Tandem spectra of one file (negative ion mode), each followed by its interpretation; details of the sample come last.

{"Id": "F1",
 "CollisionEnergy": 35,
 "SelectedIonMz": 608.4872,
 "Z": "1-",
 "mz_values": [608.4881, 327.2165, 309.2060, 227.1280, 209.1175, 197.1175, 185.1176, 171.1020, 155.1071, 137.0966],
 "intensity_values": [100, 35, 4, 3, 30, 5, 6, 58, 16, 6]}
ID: Formula candidates: C36H66NO6- (score 0.65, explains 98%). The first would be C36H67NO6 as [M-H]-. Under C36H66NO6-: fragment formulas: 327.2165 C18H31O5-, 309.2060 C18H29O4-, 227.1280 C12H19O4-, 209.1175 C12H17O3-, 197.1175 C11H17O3-, 185.1176 C10H17O3-, 171.1020 C9H15O3-, 155.1071 C9H15O2-, 137.0966 C9H13O-. Observed at 2.9 min.

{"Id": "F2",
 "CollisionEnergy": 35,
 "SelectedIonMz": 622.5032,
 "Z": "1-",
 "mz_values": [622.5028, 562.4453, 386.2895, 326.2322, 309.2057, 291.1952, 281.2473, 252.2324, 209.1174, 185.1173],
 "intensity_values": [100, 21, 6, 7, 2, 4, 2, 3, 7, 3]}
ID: Ion formula probably C37H68NO6-. Observed at 2.9 min.
Peaks: 185.1173 C10H17O3- | 209.1174 C12H17O3- | 252.2324 C16H30NO- | 281.2473 C18H33O2- | 291.1952 C18H27O3- | 309.2057 C18H29O4- | 326.2322 C18H32NO4- | 386.2895 C21H40NO5- | 562.4453 C34H60NO5- loss of C3H8O | 622.5028 C37H68NO6- (precursor)

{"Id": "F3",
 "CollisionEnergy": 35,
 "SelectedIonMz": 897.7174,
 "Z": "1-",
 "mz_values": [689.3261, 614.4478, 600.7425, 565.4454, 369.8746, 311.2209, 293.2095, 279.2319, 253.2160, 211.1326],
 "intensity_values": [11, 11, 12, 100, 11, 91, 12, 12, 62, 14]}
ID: Ion formula probably C56H97O8-. Observed at 2.9 min.
Peaks: 211.1326 C12H19O3- | 253.2160 C16H29O2- | 279.2319 C18H31O2- | 293.2095 C18H29O3- | 311.2209 C18H31O4- | 565.4454 C34H61O6-

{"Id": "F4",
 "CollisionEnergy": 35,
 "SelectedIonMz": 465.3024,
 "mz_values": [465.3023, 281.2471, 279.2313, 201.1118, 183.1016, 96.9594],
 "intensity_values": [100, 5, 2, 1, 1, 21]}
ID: [M-H]- of C27H46O4S; a weak lead is cholesterol sulfate, CC(C)CCCC(C)C1CCC2C3CC=C4CC(OS(=O)(=O)O)CCC4(C)C3CCC12C or something close to it. Likely class: Steroids and steroid derivatives. This scan alone may not settle the call. Observed at 2.9 min.
Peaks: 96.9594 HO4S- | 183.1016 C10H15O3- | 201.1118 C10H17O4- | 279.2313 C18H31O2- loss of C9H14O2S | 281.2471 C18H33O2- loss of C9H12O2S | 465.3023 C27H45O4S- (precursor)
Possible structures for C27H46O4S [M-H]- (probability): cholesterol sulfate, CC(C)CCCC(C)C1CCC2C3CC=C4CC(OS(=O)(=O)O)CCC4(C)C3CCC12C (0.42) | CC(CCC(C)(C)C)C1CCC2C3CC=C4CC(OS(=O)(=O)O)CCC4(C)C3CCC12C (0.06) | CC(C)CCCC(C)C1CC2C3CC=C4CC(OS(=O)(=O)O)CCC4(C)C3CCC2(C)C1 (0.04) | 5a-cholest-7-en-3b-ol sulfate, CC(C)CCCC(C)C1CCC2C3=CCC4CC(OS(=O)(=O)O)CCC4(C)C3CCC21C (0.04) | none of these (0.44)

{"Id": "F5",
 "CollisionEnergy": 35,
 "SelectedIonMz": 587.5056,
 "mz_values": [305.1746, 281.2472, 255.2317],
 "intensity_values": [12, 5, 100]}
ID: [M-H]- of C38H68O4; a weak lead is 9-hexadecanoyloxydocosa-10,13,16-trienoic acid, CCCCCC=CCC=CCC=CC(CCCCCCCC(=O)O)OC(=O)CCCCCCCCCCCCCCC or something close to it. Observed at 2.9 min.
Peaks: 255.2317 C16H31O2- | 281.2472 C18H33O2- | 305.1746 C18H25O4-
Possible structures for C38H68O4 [M-H]- (probability): 9-hexadecanoyloxydocosa-10,13,16-trienoic acid, CCCCCC=CCC=CCC=CC(CCCCCCCC(=O)O)OC(=O)CCCCCCCCCCCCCCC (0.41) | none of these (0.59)

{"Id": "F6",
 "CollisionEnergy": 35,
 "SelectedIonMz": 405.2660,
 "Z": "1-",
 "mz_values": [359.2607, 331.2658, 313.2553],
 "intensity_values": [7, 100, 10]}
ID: Precursor loses C2H2O3 to 331.2658. Formula candidates: C24H37O5- (score 0.62, explains 86%); C21H41O5S- (score 0.24, explains 100%); C23H38N2O2P- (score 0.14, explains 93%). Under C24H37O5-: peaks explained: 359.2607 C23H35O3-, 331.2658 C22H35O2-, 313.2553 C22H33O-. Observed at 2.9 min.

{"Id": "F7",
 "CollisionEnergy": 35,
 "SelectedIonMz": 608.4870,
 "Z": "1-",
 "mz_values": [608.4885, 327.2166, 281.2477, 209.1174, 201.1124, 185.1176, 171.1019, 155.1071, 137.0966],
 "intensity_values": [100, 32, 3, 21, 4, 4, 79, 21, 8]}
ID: Formula candidates: C36H66NO6- (score 0.69, explains 94%). The first would be C36H67NO6 as [M-H]-. Under C36H66NO6-: peaks explained: 327.2166 C18H31O5-, 281.2477 C18H33O2-, 209.1174 C12H17O3-, 201.1124 C10H17O4-, 185.1176 C10H17O3-, 171.1019 C9H15O3-, 155.1071 C9H15O2-, 137.0966 C9H13O-. Observed at 2.9 min.

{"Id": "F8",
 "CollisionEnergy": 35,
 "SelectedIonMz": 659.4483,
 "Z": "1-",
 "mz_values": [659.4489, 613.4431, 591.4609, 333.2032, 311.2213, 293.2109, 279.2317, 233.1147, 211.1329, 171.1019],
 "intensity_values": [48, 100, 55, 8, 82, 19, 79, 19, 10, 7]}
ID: Ion formula probably C37H64NaO8-. This ion alone may not settle the call. Observed at 2.9 min.
Peaks: 171.1019 C9H15O3- | 211.1329 C12H19O3- | 233.1147 C12H18NaO3- | 613.4431 C36H62NaO6- loss of CH2O2 | 659.4489 C37H64NaO8- (precursor)

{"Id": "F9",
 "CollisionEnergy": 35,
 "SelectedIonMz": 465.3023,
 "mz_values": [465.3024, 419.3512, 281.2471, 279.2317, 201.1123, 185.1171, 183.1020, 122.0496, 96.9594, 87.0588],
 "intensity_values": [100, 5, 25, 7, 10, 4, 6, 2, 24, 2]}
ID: [M-H]- of C27H46O4S; a weak lead is cholesterol sulfate, CC(C)CCCC(C)C1CCC2C3CC=C4CC(OS(=O)(=O)O)CCC4(C)C3CCC12C or something close to it. Likely class: Steroids and steroid derivatives. This scan alone may not settle the call. The spectrum may be mixed. Observed at 2.9 min.
Peaks: 96.9594 HO4S- | 183.1020 C10H15O3- | 185.1171 C10H17O3- | 201.1123 C10H17O4- | 279.2317 C18H31O2- loss of C9H14O2S | 281.2471 C18H33O2- loss of C9H12O2S | 465.3024 C27H45O4S- (precursor)
Possible structures for C27H46O4S [M-H]- (probability): cholesterol sulfate, CC(C)CCCC(C)C1CCC2C3CC=C4CC(OS(=O)(=O)O)CCC4(C)C3CCC12C (0.38) | CC(CCC(C)(C)C)C1CCC2C3CC=C4CC(OS(=O)(=O)O)CCC4(C)C3CCC12C (0.08) | CC(C)CCCC(C)C1CC2C3CC=C4CC(OS(=O)(=O)O)CCC4(C)C3CCC2(C)C1 (0.05) | none of these (0.49)

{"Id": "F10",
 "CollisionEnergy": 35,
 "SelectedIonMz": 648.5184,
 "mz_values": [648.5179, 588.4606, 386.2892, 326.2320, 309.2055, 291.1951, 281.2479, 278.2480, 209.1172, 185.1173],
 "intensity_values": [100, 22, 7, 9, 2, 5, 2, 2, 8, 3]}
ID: Formula candidates: C39H70NO6- (score 0.75, explains 89%). The first would be C39H71NO6 as [M-H]-. Under C39H70NO6-: fragments: 588.4606 C36H62NO5-, 386.2892 C21H40NO5-, 326.2320 C18H32NO4-, 309.2055 C18H29O4-, 291.1951 C18H27O3-, 281.2479 C18H33O2-, 278.2480 C18H32NO-, 209.1172 C12H17O3-, 185.1173 C10H17O3-. Observed at 3.0 min.

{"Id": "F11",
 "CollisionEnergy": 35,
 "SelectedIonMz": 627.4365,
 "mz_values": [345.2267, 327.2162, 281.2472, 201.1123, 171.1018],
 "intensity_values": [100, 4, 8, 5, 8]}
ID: [M+Cl]- of C36H64O6; a weak lead is CCCCCCCCC=CCCCCCCC(OC(=O)CCCCCCCC=CCCCCCCCC(=O)O)C(=O)O or something close to it. This ion alone may not settle the call. The spectrum may be mixed. Observed at 3.0 min.
Peaks: 171.1018 C9H15O3- | 201.1123 C10H17O4- | 281.2472 C18H33O2- | 327.2162 C18H31O5- | 345.2267 C18H33O6-

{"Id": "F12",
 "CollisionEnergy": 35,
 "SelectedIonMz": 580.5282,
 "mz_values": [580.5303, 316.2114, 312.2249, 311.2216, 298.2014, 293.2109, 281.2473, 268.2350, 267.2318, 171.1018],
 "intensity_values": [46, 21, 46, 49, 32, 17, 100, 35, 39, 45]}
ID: Ion formula probably C36H70NO4-. This scan alone may not settle the call. The spectrum may be mixed. Observed at 3.0 min.
Peaks: 171.1018 C9H15O3- | 267.2318 C17H31O2- | 281.2473 C18H33O2- | 293.2109 C18H29O3- | 298.2014 C16H28NO4- | 311.2216 C18H31O4- | 580.5303 C36H70NO4- (precursor)

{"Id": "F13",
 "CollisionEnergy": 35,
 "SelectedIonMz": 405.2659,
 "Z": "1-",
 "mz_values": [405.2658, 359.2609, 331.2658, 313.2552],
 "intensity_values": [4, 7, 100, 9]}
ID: Precursor loses C2H2O3 to 331.2658. Formula candidates: C24H37O5- (score 0.61, explains 86%); C21H41O5S- (score 0.14, explains 100%). Under C24H37O5-: peaks explained: 359.2609 C23H35O3-, 331.2658 C22H35O2-, 313.2552 C22H33O-. Observed at 3.0 min.

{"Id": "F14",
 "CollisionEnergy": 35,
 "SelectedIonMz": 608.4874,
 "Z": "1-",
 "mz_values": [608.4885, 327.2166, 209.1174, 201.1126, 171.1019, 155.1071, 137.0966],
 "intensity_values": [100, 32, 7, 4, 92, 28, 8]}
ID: Formula candidates: C36H66NO6- (score 0.75, explains 92%). Under C36H66NO6-: fragments: 327.2166 C18H31O5-, 209.1174 C12H17O3-, 201.1126 C10H17O4-, 171.1019 C9H15O3-, 155.1071 C9H15O2-, 137.0966 C9H13O-. Observed at 3.0 min.

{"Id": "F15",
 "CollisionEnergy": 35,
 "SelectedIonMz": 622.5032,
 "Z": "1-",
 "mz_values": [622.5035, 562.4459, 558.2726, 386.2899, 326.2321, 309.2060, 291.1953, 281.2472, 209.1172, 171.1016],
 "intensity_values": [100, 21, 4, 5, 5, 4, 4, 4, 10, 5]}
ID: Ion formula probably C37H68NO6-. Observed at 3.0 min.
Peaks: 171.1016 C9H15O3- | 209.1172 C12H17O3- | 281.2472 C18H33O2- | 291.1953 C18H27O3- | 309.2060 C18H29O4- | 326.2321 C18H32NO4- | 386.2899 C21H40NO5- | 562.4459 C34H60NO5- loss of C3H8O | 622.5035 C37H68NO6- (precursor)

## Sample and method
Source: Homo sapiens
Mass spectrometer: Obitrap ID-X Tribrid
Decomposition stage: Skeletonised
Clinical group: deceased body donor
Material: tibial bone
Time: 872 days post-mortem
Method: HILIC, negative ESI, metabolomics
Project: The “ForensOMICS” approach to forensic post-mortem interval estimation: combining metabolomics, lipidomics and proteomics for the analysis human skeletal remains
